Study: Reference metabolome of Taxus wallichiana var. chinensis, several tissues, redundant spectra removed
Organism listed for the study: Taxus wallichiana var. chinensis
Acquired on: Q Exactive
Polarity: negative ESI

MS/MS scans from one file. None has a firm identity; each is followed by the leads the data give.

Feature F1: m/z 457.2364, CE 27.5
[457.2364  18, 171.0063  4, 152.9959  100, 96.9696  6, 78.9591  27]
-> Main product ions: 152.9959 C3H6O5P-, 96.9696 H2O4P-, 78.9591 O3P-. Tentatively the lipid LPA 20:4 (C23H39O7P, [M-H]-). Confidence 0.60.

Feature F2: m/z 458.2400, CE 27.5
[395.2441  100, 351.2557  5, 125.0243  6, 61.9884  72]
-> Candidate ion formulas, none certain: C22H36NO9- (score 0.81, explains 87%). Fragments with one fitting formula: 125.0243 C6H5O3-.

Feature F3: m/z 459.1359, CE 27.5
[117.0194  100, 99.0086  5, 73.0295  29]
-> Peaks explained: 117.0194 C4H5O4-, 73.0295 C3H5O2-. Tentative composition C16H27O15-. Confidence 0.76.

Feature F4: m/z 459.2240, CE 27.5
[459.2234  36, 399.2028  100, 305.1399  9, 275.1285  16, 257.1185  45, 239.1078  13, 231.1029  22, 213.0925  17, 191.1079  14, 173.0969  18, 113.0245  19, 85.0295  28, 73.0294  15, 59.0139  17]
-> Fragment formulas: 399.2028 C20H31O8-, 85.0295 C4H5O2-. Tentative composition C22H35O10-. Confidence 0.63.

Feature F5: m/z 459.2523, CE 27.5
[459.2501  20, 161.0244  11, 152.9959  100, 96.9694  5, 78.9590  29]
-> Fragment formulas: 161.0244 C9H5O3-, 152.9959 C3H6O5P-, 96.9694 H2O4P-, 78.9590 O3P-. Probably LPA 20:3, C23H41O7P, as [M-H]-. Confidence 0.87.

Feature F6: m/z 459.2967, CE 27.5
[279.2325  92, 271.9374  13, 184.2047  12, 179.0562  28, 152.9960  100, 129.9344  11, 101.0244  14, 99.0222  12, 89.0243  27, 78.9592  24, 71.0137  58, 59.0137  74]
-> Fragment formulas: 279.2325 C18H31O2-, 179.0562 C6H11O6-, 71.0137 C3H3O2-, 59.0137 C2H3O2-. Ion formula C24H43O8-; adduct and structure open. Confidence 0.98.

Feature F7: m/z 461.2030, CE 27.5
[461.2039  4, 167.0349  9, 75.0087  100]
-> Main product ions: 167.0349 C8H7O4-, 75.0087 C2H3O3-. Likely formula C21H34O11 ([M-H]-, ion C21H33O11-). Confidence 0.80.

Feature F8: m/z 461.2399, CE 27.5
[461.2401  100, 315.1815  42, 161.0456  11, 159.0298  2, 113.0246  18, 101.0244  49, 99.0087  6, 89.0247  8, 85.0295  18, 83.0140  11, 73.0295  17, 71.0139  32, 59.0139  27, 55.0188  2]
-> Peaks explained: 315.1815 C16H27O6-, 101.0244 C4H5O3-, 71.0139 C3H3O2-. Likely CC1OC(OCC2OC(OCC3CCC4CC3C4(C)C)C(O)C(O)C2O)C(O)C(O)C1O or a close isomer (C22H38O10, [M-H]-). Likely class: Prenol lipids. Confidence 0.72.
